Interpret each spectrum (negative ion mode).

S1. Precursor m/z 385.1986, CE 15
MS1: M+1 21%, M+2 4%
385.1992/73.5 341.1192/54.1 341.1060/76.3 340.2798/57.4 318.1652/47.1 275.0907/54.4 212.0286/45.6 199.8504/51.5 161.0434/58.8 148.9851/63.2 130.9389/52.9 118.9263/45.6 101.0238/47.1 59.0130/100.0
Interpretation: Formula: undetermined. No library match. Observed at 9.3 min.

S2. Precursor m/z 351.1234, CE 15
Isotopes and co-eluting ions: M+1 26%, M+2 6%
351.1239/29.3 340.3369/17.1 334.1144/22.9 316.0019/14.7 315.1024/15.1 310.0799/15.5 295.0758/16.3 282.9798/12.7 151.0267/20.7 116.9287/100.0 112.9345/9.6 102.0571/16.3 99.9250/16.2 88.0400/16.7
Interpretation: Mass differences fit 2 H2O to 315.1024. Formula: undetermined. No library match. Observed at 9.2 min.

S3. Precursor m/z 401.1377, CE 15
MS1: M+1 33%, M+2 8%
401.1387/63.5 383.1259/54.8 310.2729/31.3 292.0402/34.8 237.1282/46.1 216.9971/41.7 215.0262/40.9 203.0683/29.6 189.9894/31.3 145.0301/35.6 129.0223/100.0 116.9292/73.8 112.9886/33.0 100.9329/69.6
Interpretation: Mass differences fit H2O to 383.1259. Formula: undetermined. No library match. Observed at 9.2 min.

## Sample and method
Instrument: Waters SYNAPT G2-S
